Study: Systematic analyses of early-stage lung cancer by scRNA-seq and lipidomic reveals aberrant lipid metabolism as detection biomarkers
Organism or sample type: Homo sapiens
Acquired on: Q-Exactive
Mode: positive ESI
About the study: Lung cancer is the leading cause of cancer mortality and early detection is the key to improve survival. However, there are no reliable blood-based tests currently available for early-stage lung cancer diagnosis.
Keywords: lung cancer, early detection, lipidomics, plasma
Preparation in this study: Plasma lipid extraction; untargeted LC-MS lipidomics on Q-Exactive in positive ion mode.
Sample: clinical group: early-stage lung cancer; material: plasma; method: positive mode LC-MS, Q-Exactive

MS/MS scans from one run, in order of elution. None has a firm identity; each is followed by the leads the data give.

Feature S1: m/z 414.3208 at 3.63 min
271.1541   100 C14H23O5+
119.0859   65 C9H11+
121.0651   64 C8H9O+
89.0603   47
71.0863   41 C5H11+
397.2950   38 C23H41O5+
165.0912   29 C10H13O2+
85.1019   22 C6H13+
133.0862   17
57.0708   11 C4H9+
272.1577   9
93.0704   8 C7H9+
209.1180   7 C12H17O3+
398.2979   6
Call: Tentatively nonoxynol 4, CCCCCCCCCc1ccc(OCCOCCOCCOCCO)cc1 or a related isomer (C23H40O5, [M+NH4]+).
Ranked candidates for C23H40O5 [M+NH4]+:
CCCCCCC(C)(C)c1ccc(OCCOCCOCCOCCO)cc1 (30%)
nonoxynol 4, CCCCCCCCCc1ccc(OCCOCCOCCOCCO)cc1 (19%)
not listed (51%)

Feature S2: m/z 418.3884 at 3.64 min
418.3895   100 precursor
59.0613   31
356.3525   28 C22H46NO2+
312.3260   18 C20H42NO+
70.0660   9 C4H8N+
146.1174   6 C7H16NO2+
132.1021   6 C6H14NO2+
88.0764   5 C4H10NO+
357.3571   4
102.0919   3 C5H12NO+
91.9316   3
57.0707   2 C4H9+
313.3305   2
71.0864   2 C5H11+
Call: Composition C24H52NO4+; not identified further.

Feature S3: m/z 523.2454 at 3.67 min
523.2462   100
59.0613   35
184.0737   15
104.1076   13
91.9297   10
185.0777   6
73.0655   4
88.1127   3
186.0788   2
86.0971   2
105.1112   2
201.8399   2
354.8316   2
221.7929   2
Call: Small ions: 104.1076 C5H14NO+, 88.1127 C5H14N+, 86.0971 C5H12N+, 59.0613 C2H7N2+.

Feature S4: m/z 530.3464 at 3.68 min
133.1015   100 C10H13+
149.0963   25 C10H13O+
485.2904   22 C29H41O6+
189.1126   20 C9H17O4+
171.1018   19 C9H15O3+
91.0549   12 C7H7+
85.0653   11 C5H9O+
337.2021   10 C19H29O5+
57.0707   8 C4H9+
153.0913   8 C9H13O2+
111.0809   8 C7H11O+
530.3514   6 precursor
127.0756   6 C7H11O2+
134.1045   5
Call: C31H48NO6+; most likely C31H44O6 as [M+NH4]+. No structure assigned. Class: Benzene and substituted derivatives.

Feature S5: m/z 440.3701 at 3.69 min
440.3711   100 precursor
88.1127   80 C5H14N+
71.0864   17 C5H11+
59.0612   16
91.9335   11
129.0549   8 C6H9O3+
87.0447   7 C4H7O2+
111.0442   7 C6H7O2+
57.0708   6 C4H9+
101.0605   6 C5H9O2+
119.0863   5 C9H11+
147.0652   5 C6H11O4+
102.1286   5 C6H16N+
130.1565   3
Call: Tentatively CCCCCCCCCCCCCCCCN(CCOCCO)CCOCCO or a related isomer (C24H51NO4, [M+Na]+). Class: Organonitrogen compounds. Another ion of the same compound would help confirm this.

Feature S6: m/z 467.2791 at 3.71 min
133.1014   100 C10H13+
91.0548   23 C7H7+
147.0806   10 C10H11O+
134.1046   6
105.0703   5 C8H9+
467.2778   4 precursor
149.0959   4
91.9301   3
Call: Ion formula probably C29H39O5+. Another ion of the same compound would help confirm this.

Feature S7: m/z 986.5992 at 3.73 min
133.1015   100 C10H13+
485.2903   43
149.0962   26 C10H13O+
171.1019   18 C9H15O3+
91.0548   16 C7H7+ benzyl/tropylium
189.1124   15 C9H17O4+
337.2007   10 C19H29O5+
85.0654   10 C5H9O+
486.2932   9
153.0911   8 C9H13O2+
111.0807   7 C7H11O+
127.0756   5 C7H11O2+
81.0706   5 C6H9+
105.0704   5 C8H9+
Call: [2M+NH4]+ of C29H40O6, probably CCCc1ccc(C2OC(C(O)CO)C3OC(c4ccc(CCC)cc4)OC(CCC)C3O2)cc1. Another ion of the same compound would help confirm this.

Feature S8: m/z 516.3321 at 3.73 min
133.1015   100 C10H13+
149.0964   37 C10H13O+
89.0604   20
499.3629   19
171.1019   18 C9H15O3+
189.1125   17 C9H17O4+
57.0708   17 C4H9+
71.0863   16 C5H11+
485.2902   16 C29H41O6+
85.1019   13 C6H13+
121.0651   11 C8H9O+
85.0655   11 C5H9O+
91.0547   10 C7H7+
153.0909   10 C9H13O2+
Call: Ion formula probably C30H46NO6+.
Ranked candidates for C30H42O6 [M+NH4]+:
CCCCc1ccc(C2OC(CCC)C3OC(c4ccc(CCC)cc4)OC(C(O)CO)C3O2)cc1 (in silico) (7%)
CCCCc1ccc(C2OC(C(O)CO)C3OC(c4ccc(CCC)cc4)OC(CCC)C3O2)cc1 (in silico) (4%)
not listed (89%)

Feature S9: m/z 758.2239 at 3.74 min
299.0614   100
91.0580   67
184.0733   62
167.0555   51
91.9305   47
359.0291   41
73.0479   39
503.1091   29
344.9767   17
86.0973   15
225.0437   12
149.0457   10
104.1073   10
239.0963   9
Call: Likely siloxane background ion.

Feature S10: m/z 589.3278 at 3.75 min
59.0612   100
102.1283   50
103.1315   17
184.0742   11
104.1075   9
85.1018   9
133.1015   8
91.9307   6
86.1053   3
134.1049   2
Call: Small ions: 133.1015 C10H13+, 104.1075 C5H14NO+, 102.1283 C6H16N+, 85.1018 C6H13+, 59.0612 C2H7N2+.

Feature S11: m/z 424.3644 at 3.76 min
88.1127   100
85.0291   13 C4H5O2+
59.0614   5
89.1164   3
Call: Ion formula probably C22H50NO6+. Class: Organooxygen compounds. This scan alone may not settle the call.

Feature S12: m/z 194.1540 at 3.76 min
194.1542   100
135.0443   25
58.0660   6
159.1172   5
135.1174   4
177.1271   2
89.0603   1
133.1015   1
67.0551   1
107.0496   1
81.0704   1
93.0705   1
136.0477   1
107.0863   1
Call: C12H20NO+; most likely C12H19NO as [M+H]+. No structure assigned.

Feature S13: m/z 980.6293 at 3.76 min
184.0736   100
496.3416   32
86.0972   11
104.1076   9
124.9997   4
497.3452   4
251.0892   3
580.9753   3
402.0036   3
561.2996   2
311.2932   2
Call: Small ions: 104.1076 C5H14NO+, 86.0972 C5H12N+.

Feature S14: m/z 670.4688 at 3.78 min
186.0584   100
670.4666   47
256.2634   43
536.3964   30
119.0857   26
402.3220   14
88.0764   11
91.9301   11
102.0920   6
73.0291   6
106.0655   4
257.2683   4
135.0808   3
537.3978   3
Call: Small ions: 88.0764 C4H10NO+, 73.0291 C3H5O2+. Candidate ion formulas, none certain: C37H68NO7S+ (score 0.10, explains 83%).

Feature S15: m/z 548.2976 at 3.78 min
119.0859   100 C9H11+
507.2726   70
133.0651   14 C9H9O+
59.0612   13
184.0732   13
531.2734   12 C24H45NaO9P+
508.2761   12
104.1075   11 C5H14NO+
263.1278   8
120.0891   6
86.0970   5 C5H12N+
91.9303   5
185.0770   4
397.2022   2
Call: Ion formula probably C24H48NNaO9P+. Another ion of the same compound would help confirm this.

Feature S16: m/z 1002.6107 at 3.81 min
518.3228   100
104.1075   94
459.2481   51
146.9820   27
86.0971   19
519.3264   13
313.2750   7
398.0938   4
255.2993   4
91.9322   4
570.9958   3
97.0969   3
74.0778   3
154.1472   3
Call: Small ions: 104.1075 C5H14NO+, 86.0971 C5H12N+.

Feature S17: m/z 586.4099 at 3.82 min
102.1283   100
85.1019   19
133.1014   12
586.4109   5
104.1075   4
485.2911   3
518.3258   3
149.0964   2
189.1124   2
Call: Small ions: 102.1283 C6H16N+, 85.1019 C6H13+. Candidate ion formulas, none certain: C35H56NO6+ (score 0.37, explains 85%).

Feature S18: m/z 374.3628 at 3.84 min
374.3630   100 precursor
312.3262   38 C20H42NO+
88.0763   13 C4H10NO+
102.0919   8 C5H12NO+
70.0659   6 C4H8N+
313.3302   3
356.3528   3 C22H46NO2+
71.0862   2 C5H11+
57.0707   2 C4H9+
91.9331   1
Call: Tentatively 2-[hexadecyl-[2-(2-hydroxyethoxy)ethyl]amino]ethanol, CCCCCCCCCCCCCCCCN(CCO)CCOCCO or a related isomer (C22H47NO3, [M+H]+).
Ranked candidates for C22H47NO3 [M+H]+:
2-[hexadecyl-[2-(2-hydroxyethoxy)ethyl]amino]ethanol, CCCCCCCCCCCCCCCCN(CCO)CCOCCO (62%)
not listed (38%)

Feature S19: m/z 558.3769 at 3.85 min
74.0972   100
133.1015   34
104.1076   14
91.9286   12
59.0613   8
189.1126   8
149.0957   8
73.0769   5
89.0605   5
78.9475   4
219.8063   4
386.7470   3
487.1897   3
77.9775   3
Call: Small ions: 133.1015 C10H13+, 104.1076 C5H14NO+, 89.0605 C4H9O2+, 74.0972 C4H12N+, 73.0769 C3H9N2+, 59.0613 C2H7N2+.

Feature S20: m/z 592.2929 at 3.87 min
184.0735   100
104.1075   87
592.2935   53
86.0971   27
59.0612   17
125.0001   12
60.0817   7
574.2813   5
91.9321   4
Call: Small ions: 104.1075 C5H14NO+, 86.0971 C5H12N+, 60.0817 C3H10N+, 59.0612 C2H7N2+. Candidate ion formulas, none certain: C35H38N5O4+ (score 0.09, explains 90%).

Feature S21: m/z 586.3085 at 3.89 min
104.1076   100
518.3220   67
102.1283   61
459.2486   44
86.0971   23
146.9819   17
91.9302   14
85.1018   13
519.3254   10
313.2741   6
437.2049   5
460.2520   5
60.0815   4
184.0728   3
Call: Small ions: 104.1076 C5H14NO+, 102.1283 C6H16N+, 86.0971 C5H12N+, 85.1018 C6H13+.

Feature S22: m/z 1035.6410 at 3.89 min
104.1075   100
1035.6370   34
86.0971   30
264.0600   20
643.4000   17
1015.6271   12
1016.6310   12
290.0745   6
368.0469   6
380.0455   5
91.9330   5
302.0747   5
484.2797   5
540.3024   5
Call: Small ions: 104.1075 C5H14NO+, 86.0971 C5H12N+.

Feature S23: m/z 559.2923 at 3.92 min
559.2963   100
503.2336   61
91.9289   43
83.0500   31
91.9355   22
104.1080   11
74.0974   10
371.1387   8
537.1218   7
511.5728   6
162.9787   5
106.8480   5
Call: Neutral losses: C4H8 to 503.2336. Small ions: 104.1080 C5H14NO+, 74.0974 C4H12N+.

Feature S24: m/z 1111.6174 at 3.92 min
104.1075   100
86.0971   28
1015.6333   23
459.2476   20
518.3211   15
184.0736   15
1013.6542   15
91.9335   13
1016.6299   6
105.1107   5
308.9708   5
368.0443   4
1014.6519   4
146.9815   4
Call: Small ions: 104.1075 C5H14NO+, 86.0971 C5H12N+.

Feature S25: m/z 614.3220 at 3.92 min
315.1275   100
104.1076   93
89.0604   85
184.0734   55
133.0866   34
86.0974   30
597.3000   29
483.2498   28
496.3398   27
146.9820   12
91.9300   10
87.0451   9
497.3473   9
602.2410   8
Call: Neutral losses: NH3 to 597.3000. Small ions: 104.1076 C5H14NO+, 89.0604 C4H9O2+, 87.0451 C4H7O2+, 86.0974 C5H12N+.

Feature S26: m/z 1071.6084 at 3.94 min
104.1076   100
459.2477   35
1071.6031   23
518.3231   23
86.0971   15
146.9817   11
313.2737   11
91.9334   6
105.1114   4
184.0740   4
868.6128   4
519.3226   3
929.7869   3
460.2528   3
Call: Small ions: 104.1076 C5H14NO+, 86.0971 C5H12N+.

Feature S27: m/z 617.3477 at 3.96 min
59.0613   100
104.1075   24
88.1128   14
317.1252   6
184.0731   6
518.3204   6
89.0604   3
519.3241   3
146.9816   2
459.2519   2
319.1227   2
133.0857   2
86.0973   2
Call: Small ions: 104.1075 C5H14NO+, 88.1128 C5H14N+, 59.0613 C2H7N2+.

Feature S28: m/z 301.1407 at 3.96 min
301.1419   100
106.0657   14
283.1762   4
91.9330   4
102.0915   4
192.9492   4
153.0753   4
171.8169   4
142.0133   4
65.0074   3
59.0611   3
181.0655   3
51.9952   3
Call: Small ions: 142.0133 C5H4NO4+, 106.0657 C7H8N+, 59.0611 C2H7N2+.

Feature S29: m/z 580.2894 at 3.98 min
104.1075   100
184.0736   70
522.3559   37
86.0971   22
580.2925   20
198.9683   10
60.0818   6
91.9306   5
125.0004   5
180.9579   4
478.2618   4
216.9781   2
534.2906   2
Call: Small ions: 104.1075 C5H14NO+, 86.0971 C5H12N+, 60.0818 C3H10N+.
